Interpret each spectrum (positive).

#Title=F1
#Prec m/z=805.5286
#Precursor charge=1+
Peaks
#1 (67.0547 : 11) C5H7+
#2 (71.0858 : 8) C5H11+
#3 (81.0700 : 15) C6H9+
#4 (87.0442 : 14) C4H7O2+
#5 (89.0597 : 27) C4H9O2+
#6 (93.0700 : 10) C7H9+
#7 (95.0854 : 15) C7H11+
#8 (107.0856 : 9) C8H11+
#9 (119.0854 : 9) C9H11+
#10 (121.1010 : 10) C9H13+
#11 (133.0860 : 15)
#12 (135.1166 : 8) C10H15+
#13 (367.3361 : 9) C27H43+
#14 (805.5283 : 100) C40H78NaO14+ precursor
$$$$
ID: Best ion formula, uncertain: C40H78NaO14+. This ion alone may not settle the call. tR 7.9 min.

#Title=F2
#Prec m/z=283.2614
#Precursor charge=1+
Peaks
#1 (57.0703 : 11) C4H9+
#2 (67.0545 : 3) C5H7+
#3 (69.0702 : 5) C5H9+
#4 (71.0858 : 10) C5H11+
#5 (81.0699 : 4) C6H9+
#6 (83.0856 : 5) C6H11+
#7 (85.1012 : 5) C6H13+
#8 (89.0597 : 19)
#9 (95.0854 : 6) C7H11+
#10 (97.1012 : 4) C7H13+
#11 (109.1011 : 3) C8H13+
#12 (133.0858 : 9)
#13 (135.1166 : 2) C10H15+
#14 (283.2626 : 100) C18H35O2+ precursor
$$$$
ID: Tentatively the lipid FA 18:1 (C18H34O2, [M+H]+). tR 7.9 min.

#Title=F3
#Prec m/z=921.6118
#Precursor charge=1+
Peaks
#1 (67.0545 : 22) C5H7+
#2 (79.0545 : 29) C6H7+
#3 (81.0700 : 41) C6H9+
#4 (87.0440 : 44) C4H7O2+
#5 (89.0597 : 100) C4H9O2+
#6 (91.0542 : 31) C7H7+
#7 (93.0699 : 26) C7H9+
#8 (95.0856 : 22) C7H11+
#9 (105.0699 : 30) C8H9+
#10 (119.0854 : 29) C9H11+
#11 (131.0856 : 24) C10H11+
#12 (133.0859 : 49)
#13 (145.1012 : 24) C11H13+
#14 (921.6151 : 37) C46H90NaO16+ precursor
$$$$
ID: Tentatively CCCCCCCCC=CCCCCCCCC(=O)OCCOCCOCCOCCOCCOCCOCCOCCOCCOCCOCCOCCOCCOCCO or a related isomer (C46H90O16, [M+Na]+). This ion alone may not settle the call. tR 7.9 min.

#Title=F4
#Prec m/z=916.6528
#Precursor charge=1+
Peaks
#1 (67.0545 : 3)
#2 (69.0701 : 5) C5H9+
#3 (81.0700 : 6) C6H9+
#4 (83.0855 : 4) C6H11+
#5 (87.0441 : 10) C4H7O2+
#6 (89.0597 : 41) C4H9O2+
#7 (91.0541 : 4)
#8 (93.0699 : 3)
#9 (95.0855 : 6) C7H11+
#10 (109.1014 : 3)
#11 (133.0859 : 26)
#12 (177.1116 : 6) C8H17O4+
#13 (309.2780 : 100) C20H37O2+
#14 (310.2816 : 10)
$$$$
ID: [M+NH4]+ of C46H90O16; probably CCCCCCCCC=CCCCCCCCC(=O)OCCOCCOCCOCCOCCOCCOCCOCCOCCOCCOCCOCCOCCOCCO or a near isomer. tR 7.9 min.
Structure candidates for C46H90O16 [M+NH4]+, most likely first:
- CCCCCCCCC=CCCCCCCCC(=O)OCCOCCOCCOCCOCCOCCOCCOCCOCCOCCOCCOCCOCCOCCO, p=0.72
- none of these, p=0.28

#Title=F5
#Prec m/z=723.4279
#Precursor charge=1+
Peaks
#1 (67.0545 : 17) C5H7+
#2 (79.0545 : 13) C6H7+
#3 (81.0700 : 26) C6H9+
#4 (87.0442 : 15) C4H7O2+
#5 (89.0597 : 43) C4H9O2+
#6 (93.0700 : 19) C7H9+
#7 (95.0854 : 27) C7H11+
#8 (109.1011 : 13) C8H13+
#9 (121.1011 : 19) C9H13+
#10 (133.0858 : 23)
#11 (215.1279 : 45) C11H19O4+
#12 (255.2316 : 100) C16H31O2+
#13 (543.3660 : 16) C33H51O6+
#14 (723.4265 : 25) C39H63O12+ precursor
$$$$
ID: Best ion formula, uncertain: C39H63O12+. A better scan would help confirm this. tR 7.9 min.

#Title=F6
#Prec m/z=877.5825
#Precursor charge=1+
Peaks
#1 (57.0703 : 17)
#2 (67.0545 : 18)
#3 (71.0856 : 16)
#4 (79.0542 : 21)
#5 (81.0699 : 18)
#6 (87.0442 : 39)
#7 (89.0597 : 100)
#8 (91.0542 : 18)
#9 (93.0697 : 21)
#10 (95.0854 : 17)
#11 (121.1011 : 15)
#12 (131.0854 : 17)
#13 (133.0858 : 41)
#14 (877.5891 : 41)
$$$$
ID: Small ions: 131.0854 C10H11+, 121.1011 C9H13+, 95.0854 C7H11+, 93.0697 C7H9+, 91.0542 C7H7+, 89.0597 C4H9O2+, 87.0442 C4H7O2+, 81.0699 C6H9+, 79.0542 C6H7+, 71.0856 C5H11+, 67.0545 C5H7+, 57.0703 C4H9+. Possible markers: 91.0542 (benzyl or tropylium), 89.0597 (polyethylene glycol unit). tR 7.9 min.

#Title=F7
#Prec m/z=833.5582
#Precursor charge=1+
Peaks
#1 (67.0544 : 5) C5H7+
#2 (71.0856 : 5) C5H11+
#3 (81.0699 : 8) C6H9+
#4 (87.0442 : 13) C4H7O2+
#5 (89.0597 : 34) C4H9O2+
#6 (91.0542 : 3) C7H7+
#7 (93.0697 : 3) C7H9+
#8 (95.0854 : 6) C7H11+
#9 (121.1011 : 5) C9H13+
#10 (131.0852 : 3) C10H11+
#11 (133.0858 : 15)
#12 (159.1157 : 4)
#13 (551.3041 : 7)
#14 (833.5586 : 100) C42H82NaO14+ precursor
$$$$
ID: Best ion formula, uncertain: C42H82NaO14+. This ion alone may not settle the call. tR 8.0 min.

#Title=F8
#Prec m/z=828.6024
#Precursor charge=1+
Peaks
#1 (69.0701 : 4)
#2 (81.0699 : 3)
#3 (83.0856 : 3)
#4 (87.0440 : 4)
#5 (89.0597 : 31) C4H9O2+
#6 (95.0854 : 4) C7H11+
#7 (97.1011 : 2)
#8 (109.1011 : 2)
#9 (133.0858 : 18)
#10 (177.1119 : 4) C8H17O4+
#11 (309.2779 : 100) C20H37O2+
#12 (310.2812 : 10)
#13 (353.3055 : 2)
$$$$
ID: Tentatively CCCCCCCCC=CCCCCCCCC(=O)OCCOCCOCCOCCOCCOCCOCCOCCOCCOCCOCCOCCO or a related isomer (C42H82O14, [M+NH4]+). tR 8.0 min.
Structure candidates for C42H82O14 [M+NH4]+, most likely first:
- CCCCCCCCC=CCCCCCCCC(=O)OCCOCCOCCOCCOCCOCCOCCOCCOCCOCCOCCOCCO, p=0.69
- none of these, p=0.31

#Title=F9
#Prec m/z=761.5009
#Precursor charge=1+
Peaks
#1 (57.0703 : 2) C4H9+
#2 (71.0857 : 2) C5H11+
#3 (81.0701 : 2) C6H9+
#4 (87.0440 : 5) C4H7O2+
#5 (89.0596 : 11) C4H9O2+
#6 (91.0541 : 2) C7H7+
#7 (93.0699 : 2) C7H9+
#8 (95.0853 : 1) C7H11+
#9 (133.0859 : 6)
#10 (171.1379 : 2) C10H19O2+
#11 (172.1409 : 1)
#12 (184.0737 : 1) C9H12O4+•
#13 (589.3588 : 1)
#14 (761.5016 : 100) C38H74NaO13+ precursor
$$$$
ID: Tentatively CCCCCCCCCCCC(=O)OCCOCCOCCOCCOCCOCCOCCOCCOCCOCCOC(=O)CCCCC or a related isomer (C38H74O13, [M+Na]+). This ion alone may not settle the call. tR 8.0 min.

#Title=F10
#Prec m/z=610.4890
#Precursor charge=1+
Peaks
#1 (57.0703 : 10) C4H9+
#2 (59.0496 : 9) C3H7O+
#3 (71.0857 : 13) C5H11+
#4 (81.0700 : 9) C6H9+
#5 (83.0856 : 6) C6H11+
#6 (85.1012 : 7) C6H13+
#7 (87.0441 : 18) C4H7O2+
#8 (89.0597 : 39)
#9 (95.0854 : 9) C7H11+
#10 (109.1011 : 6) C8H13+
#11 (133.0860 : 18)
#12 (283.2625 : 100) C18H35O2+
#13 (284.2660 : 23)
#14 (543.3867 : 18)
$$$$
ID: Ion C32H68NO9+, likely [M+NH4]+ of C32H64O9; structure open. tR 8.0 min.
Structure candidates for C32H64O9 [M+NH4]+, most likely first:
- CCCCCCCCCCCCCCCC(=O)OCCOCCOCCOCCOCCOCCOCCOCC, p=0.49
- CCCCCCCCCCCCCCCCCC(=O)OCCOCCOCCOCCOCCOCCOCCO, p=0.08
- none of these, p=0.43

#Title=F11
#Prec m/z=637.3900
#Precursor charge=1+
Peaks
#1 (59.0496 : 100) C3H7O+
#2 (67.0545 : 22) C5H7+
#3 (81.0699 : 27) C6H9+
#4 (89.0597 : 39) C4H9O2+
#5 (95.0855 : 28) C7H11+
#6 (109.1010 : 20) C8H13+
#7 (115.0754 : 25) C6H11O2+
#8 (117.0909 : 23) C6H13O2+
#9 (215.1279 : 26) C11H19O4+
#10 (255.2316 : 47) C16H31O2+
#11 (457.3280 : 29) C27H46NaO4+
#12 (517.3486 : 40) C29H50NaO6+
#13 (577.3705 : 29) C31H54NaO8+ (loss of C2H4O2)
#14 (637.3925 : 72) C33H58NaO10+ precursor
$$$$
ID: Best ion formula, uncertain: C33H58NaO10+. This spectrum alone may not be enough to confirm it. tR 8.0 min.

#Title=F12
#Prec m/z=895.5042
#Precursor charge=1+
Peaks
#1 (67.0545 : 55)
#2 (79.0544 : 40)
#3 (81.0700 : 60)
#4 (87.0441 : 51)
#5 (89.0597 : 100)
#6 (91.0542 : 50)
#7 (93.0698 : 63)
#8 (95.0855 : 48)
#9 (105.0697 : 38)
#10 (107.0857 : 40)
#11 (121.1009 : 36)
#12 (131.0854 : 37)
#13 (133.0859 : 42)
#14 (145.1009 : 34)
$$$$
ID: Small ions: 145.1009 C11H13+, 131.0854 C10H11+, 121.1009 C9H13+, 107.0857 C8H11+, 105.0697 C8H9+, 95.0855 C7H11+, 93.0698 C7H9+, 91.0542 C7H7+, 89.0597 C4H9O2+, 87.0441 C4H7O2+, 81.0700 C6H9+, 79.0544 C6H7+, 67.0545 C5H7+. Possible markers: 91.0542 (benzyl or tropylium), 89.0597 (polyethylene glycol unit). tR 8.0 min.

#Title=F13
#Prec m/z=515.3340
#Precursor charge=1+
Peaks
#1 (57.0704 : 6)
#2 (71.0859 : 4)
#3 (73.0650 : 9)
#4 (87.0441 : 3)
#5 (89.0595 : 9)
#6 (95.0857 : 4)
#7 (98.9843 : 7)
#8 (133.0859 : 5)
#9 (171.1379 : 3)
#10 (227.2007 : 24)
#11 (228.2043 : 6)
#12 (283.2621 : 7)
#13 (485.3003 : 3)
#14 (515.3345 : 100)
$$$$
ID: Candidate ion formulas, none certain: C29H48NaO6+ (84% of fragment height). Small ions: 171.1379 C10H19O2+, 95.0857 C7H11+, 89.0595 C4H9O2+, 87.0441 C4H7O2+, 73.0650 C4H9O+, 71.0859 C5H11+, 57.0704 C4H9+. Possible markers: 89.0595 (polyethylene glycol unit). tR 8.0 min.

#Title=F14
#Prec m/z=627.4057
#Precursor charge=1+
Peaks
#1 (57.0703 : 5) C4H9+
#2 (59.0496 : 20) C3H7O+
#3 (71.0858 : 7) C5H11+
#4 (85.1012 : 5) C6H13+
#5 (87.0441 : 8) C4H7O2+
#6 (89.0597 : 28) C4H9O2+
#7 (115.0752 : 5) C6H11O2+
#8 (133.0859 : 14)
#9 (177.1121 : 4) C8H17O4+
#10 (283.2625 : 93) C18H35O2+
#11 (284.2660 : 26)
#12 (319.1360 : 16) C12H24NaO8+
#13 (363.1632 : 8)
#14 (627.4079 : 100) C32H60NaO10+ precursor
$$$$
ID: Best ion formula, uncertain: C32H60NaO10+. tR 8.0 min.
Structure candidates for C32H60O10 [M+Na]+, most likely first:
- Tween 80, CCCCCCCCC=CCCCCCCCC(=O)OCCOCC(OCCO)C1OCC(OCCO)C1OCCO, p=0.14
- CCCCCCCCC=CCCCCCCCC(=O)OCCOCCOCCOCCOCCOCCOCC(=O)O (in silico), p=0.03
- none of these, p=0.83

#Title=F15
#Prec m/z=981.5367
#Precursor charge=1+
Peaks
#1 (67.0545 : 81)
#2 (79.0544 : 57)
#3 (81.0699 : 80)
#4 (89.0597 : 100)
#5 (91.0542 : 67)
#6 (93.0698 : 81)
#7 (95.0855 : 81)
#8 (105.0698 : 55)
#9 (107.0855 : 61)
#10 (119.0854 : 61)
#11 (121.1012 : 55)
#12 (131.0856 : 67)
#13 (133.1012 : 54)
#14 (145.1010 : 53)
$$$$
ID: Small ions: 145.1010 C11H13+, 131.0856 C10H11+, 121.1012 C9H13+, 119.0854 C9H11+, 107.0855 C8H11+, 105.0698 C8H9+, 95.0855 C7H11+, 93.0698 C7H9+, 91.0542 C7H7+, 89.0597 C4H9O2+, 81.0699 C6H9+, 79.0544 C6H7+, 67.0545 C5H7+. Possible markers: 91.0542 (benzyl or tropylium), 89.0597 (polyethylene glycol unit). tR 8.0 min.

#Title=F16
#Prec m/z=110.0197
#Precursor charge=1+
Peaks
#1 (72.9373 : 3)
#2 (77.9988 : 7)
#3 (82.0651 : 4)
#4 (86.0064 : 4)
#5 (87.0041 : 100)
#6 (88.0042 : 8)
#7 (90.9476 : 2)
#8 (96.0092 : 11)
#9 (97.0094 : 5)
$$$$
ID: Probably not a sample metabolite as such: magnesium adduct ion, MgC2H4N3O+. A better scan would help confirm this. tR 8.0 min.

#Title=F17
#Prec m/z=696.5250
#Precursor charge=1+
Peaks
#1 (69.0701 : 3)
#2 (81.0699 : 3)
#3 (83.0855 : 2)
#4 (89.0597 : 19) C4H9O2+
#5 (95.0855 : 3)
#6 (97.1012 : 2)
#7 (133.0858 : 11)
#8 (143.1066 : 5) C8H15O2+
#9 (177.1120 : 3)
#10 (227.2005 : 6) C14H27O2+
#11 (309.2780 : 100) C20H37O2+
#12 (310.2811 : 9)
$$$$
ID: Tentatively CCCCCCCCC=CCCCCCCCC(=O)OCCOCCOCCOCCOCCOCCOCCOCCOCCO or a related isomer (C36H70O11, [M+NH4]+). Likely class: Fatty Acyls. tR 8.1 min.
Structure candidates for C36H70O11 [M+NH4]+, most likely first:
- CCCCCCCCC=CCCCCCCCC(=O)OCCOCCOCCOCCOCCOCCOCCOCCOCCO, p=0.65
- none of these, p=0.35

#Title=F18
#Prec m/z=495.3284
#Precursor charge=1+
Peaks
#1 (57.0703 : 16) C4H9+
#2 (71.0858 : 13) C5H11+
#3 (81.0699 : 5) C6H9+
#4 (85.1012 : 9) C6H13+
#5 (89.0597 : 44)
#6 (95.0854 : 4) C7H11+
#7 (97.1012 : 4) C7H13+
#8 (104.1068 : 6)
#9 (133.0858 : 18)
#10 (177.1115 : 6)
#11 (184.0734 : 6)
#12 (283.2625 : 64) C18H35O2+
#13 (284.2660 : 24)
#14 (495.3295 : 100) C26H48NaO7+ precursor
$$$$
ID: Ion C26H48NaO7+, likely [M+Na]+ of C26H48O7; structure open. tR 8.1 min.

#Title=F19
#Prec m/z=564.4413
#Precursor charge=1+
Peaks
#1 (60.0812 : 4) C3H10N+
#2 (69.0701 : 4) C5H9+
#3 (83.0856 : 3)
#4 (86.0965 : 10) C5H12N+
#5 (89.0597 : 10)
#6 (95.0855 : 4)
#7 (98.9841 : 4) H4O4P+
#8 (104.1069 : 87) C5H14NO+
#9 (124.9998 : 5) C2H6O4P+
#10 (133.0858 : 5)
#11 (184.0732 : 12) C5H15NO4P+
#12 (309.2779 : 100) C20H37O2+
#13 (310.2814 : 8)
#14 (564.4384 : 7) C30H63NO6P+ precursor
$$$$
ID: Best ion formula, uncertain: C30H63NO6P+. A better scan would help confirm this. tR 8.1 min.

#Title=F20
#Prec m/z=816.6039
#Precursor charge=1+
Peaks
#1 (57.0703 : 14) C4H9+
#2 (59.0495 : 78) C3H7O+
#3 (71.0857 : 8) C5H11+
#4 (81.0700 : 8) C6H9+
#5 (87.0441 : 16) C4H7O2+
#6 (89.0597 : 44) C4H9O2+
#7 (95.0854 : 6) C7H11+
#8 (115.1116 : 12) C7H15O+
#9 (117.0910 : 8) C6H13O2+
#10 (133.0858 : 24)
#11 (173.1535 : 14) C10H21O2+
#12 (177.1122 : 6) C8H17O4+
#13 (297.2780 : 100) C19H37O2+
#14 (298.2813 : 10)
$$$$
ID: Ion C41H86NO14+, likely [M+NH4]+ of C41H82O14; structure open. tR 8.1 min.
Structure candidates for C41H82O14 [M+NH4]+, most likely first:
- CCCCCCCCCCCCCCCCC(=O)OCCOCCOCCOCCOCCOCCOCCOCCOCCOCCOCCOCCO (in silico), p=0.13
- none of these, p=0.87

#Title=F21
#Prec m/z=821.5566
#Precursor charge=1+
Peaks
#1 (67.0545 : 24) C5H7+
#2 (71.0857 : 21) C5H11+
#3 (81.0699 : 30) C6H9+
#4 (87.0441 : 52) C4H7O2+
#5 (89.0597 : 100) C4H9O2+
#6 (91.0542 : 16) C7H7+
#7 (93.0698 : 19) C7H9+
#8 (95.0854 : 25) C7H11+
#9 (107.0853 : 16) C8H11+
#10 (109.1010 : 17) C8H13+
#11 (119.0857 : 16) C9H11+
#12 (121.1010 : 17) C9H13+
#13 (133.0859 : 51)
#14 (821.5670 : 23) C41H82NaO14+ precursor
$$$$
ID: Ion C41H82NaO14+, likely [M+Na]+ of C41H82O14; structure open. This ion alone may not settle the call. tR 8.1 min.

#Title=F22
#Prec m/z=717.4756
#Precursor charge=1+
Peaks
#1 (67.0545 : 14) C5H7+
#2 (71.0857 : 13) C5H11+
#3 (81.0699 : 28) C6H9+
#4 (87.0440 : 22) C4H7O2+
#5 (89.0596 : 43) C4H9O2+
#6 (93.0699 : 16) C7H9+
#7 (95.0854 : 28) C7H11+
#8 (107.0855 : 17) C8H11+
#9 (109.1009 : 16) C8H13+
#10 (121.1011 : 18) C9H13+
#11 (133.0858 : 27)
#12 (135.1166 : 18) C10H15+
#13 (341.3197 : 28) C25H41+
#14 (717.4761 : 100) C36H70NaO12+ precursor
$$$$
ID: Tentatively CCCCCCCCCCCC(=O)OCCOCCOCCOCCOCCOCCOCCOCCOCCOC(=O)CCCCC or a related isomer (C36H70O12, [M+Na]+). This ion alone may not settle the call. tR 8.1 min.

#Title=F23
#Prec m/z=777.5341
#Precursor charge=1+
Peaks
#1 (71.0857 : 23) C5H11+
#2 (73.0285 : 14) C3H5O2+
#3 (81.0699 : 19) C6H9+
#4 (87.0440 : 45) C4H7O2+
#5 (89.0597 : 100) C4H9O2+
#6 (93.0699 : 14) C7H9+
#7 (95.0854 : 23) C7H11+
#8 (107.0854 : 14) C8H11+
#9 (121.1012 : 16) C9H13+
#10 (133.0858 : 52)
#11 (133.1008 : 13)
#12 (177.1118 : 14) C8H17O4+
#13 (311.2934 : 38) C20H39O2+
#14 (777.5362 : 41) C39H78NaO13+ precursor
$$$$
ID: Best ion formula, uncertain: C39H78NaO13+. This ion alone may not settle the call. tR 8.1 min.

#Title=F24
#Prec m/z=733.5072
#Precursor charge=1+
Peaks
#1 (57.0703 : 10) C4H9+
#2 (67.0546 : 12) C5H7+
#3 (71.0857 : 14) C5H11+
#4 (73.0286 : 10) C3H5O2+
#5 (81.0699 : 13) C6H9+
#6 (85.1012 : 9) C6H13+
#7 (87.0440 : 28) C4H7O2+
#8 (89.0597 : 71) C4H9O2+
#9 (95.0853 : 14) C7H11+
#10 (109.1012 : 9) C8H13+
#11 (133.0857 : 46)
#12 (177.1119 : 11) C8H17O4+
#13 (311.2935 : 27) C20H39O2+
#14 (733.5078 : 100) C37H74NaO12+ precursor
$$$$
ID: Ion C37H74NaO12+, likely [M+Na]+ of C37H74O12; structure open. This ion alone may not settle the call. tR 8.1 min.

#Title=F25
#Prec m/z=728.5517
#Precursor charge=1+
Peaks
#1 (57.0703 : 3)
#2 (71.0858 : 3)
#3 (73.0286 : 3)
#4 (81.0700 : 2)
#5 (87.0440 : 4)
#6 (89.0597 : 25) C4H9O2+
#7 (95.0854 : 2)
#8 (133.0858 : 14)
#9 (177.1121 : 4)
#10 (297.2780 : 100) C19H37O2+
#11 (298.2815 : 8)
$$$$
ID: Ion C37H78NO12+, likely [M+NH4]+ of C37H74O12; structure open. tR 8.1 min.
Structure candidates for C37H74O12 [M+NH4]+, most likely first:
- CCCCCCCCCCCCCCCCC(=O)OCCOCCOCCOCCOCCOCCOCCOCCOCCOCCO (in silico), p=0.19
- none of these, p=0.81

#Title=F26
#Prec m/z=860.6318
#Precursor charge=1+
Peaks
#1 (57.0702 : 5) C4H9+
#2 (67.0545 : 3)
#3 (71.0858 : 6) C5H11+
#4 (81.0699 : 5) C6H9+
#5 (85.1013 : 3)
#6 (87.0441 : 9) C4H7O2+
#7 (89.0597 : 36) C4H9O2+
#8 (93.0698 : 4)
#9 (95.0856 : 4) C7H11+
#10 (133.0858 : 20)
#11 (177.1120 : 5) C8H17O4+
#12 (213.1841 : 4)
#13 (297.2780 : 100) C19H37O2+
#14 (298.2813 : 9)
$$$$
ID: Ion C43H90NO15+, likely [M+NH4]+ of C43H86O15; structure open. tR 8.1 min.
Structure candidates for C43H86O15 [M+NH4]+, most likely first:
- CCCCCCCCCCCCCCCCC(=O)OCCOCCOCCOCCOCCOCCOCCOCCOCCOCCOCCOCCOCCO (in silico), p=0.18
- none of these, p=0.82

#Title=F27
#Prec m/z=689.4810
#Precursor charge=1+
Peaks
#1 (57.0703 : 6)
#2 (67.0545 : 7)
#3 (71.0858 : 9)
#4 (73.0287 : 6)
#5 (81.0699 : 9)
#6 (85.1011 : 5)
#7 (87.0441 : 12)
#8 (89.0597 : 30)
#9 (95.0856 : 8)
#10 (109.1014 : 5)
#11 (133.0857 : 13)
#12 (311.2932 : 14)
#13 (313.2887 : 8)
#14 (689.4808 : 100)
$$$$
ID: Candidate ion formulas, none certain: C37H69O11+ (93% of fragment height). If right, neutral C37H68O11, [M+H]+. Assuming C37H69O11+: fragment formulas: 313.2887 C23H37+, 311.2932 C20H39O2+, 109.1014 C8H13+, 95.0856 C7H11+, 87.0441 C4H7O2+, 85.1011 C6H13+, 81.0699 C6H9+, 73.0287 C3H5O2+, 71.0858 C5H11+, 67.0545 C5H7+, 57.0703 C4H9+. tR 8.1 min.

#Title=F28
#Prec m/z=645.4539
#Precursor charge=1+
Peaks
#1 (57.0702 : 4) C4H9+
#2 (67.0545 : 4) C5H7+
#3 (71.0858 : 5) C5H11+
#4 (81.0699 : 9) C6H9+
#5 (87.0440 : 5) C4H7O2+
#6 (89.0597 : 13) C4H9O2+
#7 (93.0697 : 4) C7H9+
#8 (95.0854 : 8) C7H11+
#9 (109.1015 : 5) C8H13+
#10 (121.1010 : 6) C9H13+
#11 (133.0859 : 8)
#12 (135.1167 : 6) C10H15+
#13 (311.2937 : 6) C20H39O2+
#14 (645.4559 : 100) C33H66NaO10+ precursor
$$$$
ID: Best ion formula, uncertain: C33H66NaO10+. This ion alone may not settle the call. tR 8.2 min.

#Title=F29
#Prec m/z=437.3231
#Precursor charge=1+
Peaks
#1 (67.0547 : 1) C5H7+
#2 (81.0700 : 1) C6H9+
#3 (95.0853 : 1) C7H11+
#4 (98.9841 : 1)
#5 (109.1011 : 1) C8H13+
#6 (123.1167 : 1) C9H15+
#7 (199.1696 : 1) C12H23O2+
#8 (227.2002 : 2) C14H27O2+
#9 (235.2424 : 1) C17H31+
#10 (377.2642 : 1) C21H38NaO4+ (loss of C3H8O)
#11 (437.3244 : 100) C24H46NaO5+ precursor
$$$$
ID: Best ion formula, uncertain: C24H46NaO5+. tR 8.2 min.

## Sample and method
Source: Homo sapiens
Acquired on: Q Exactive
Study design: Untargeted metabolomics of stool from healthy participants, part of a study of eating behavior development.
Sample: method: C18 RP-UHPLC, Q Exactive, positive mode; extract: ethanol-water (9:1); clinical group: healthy; material: stool
Study: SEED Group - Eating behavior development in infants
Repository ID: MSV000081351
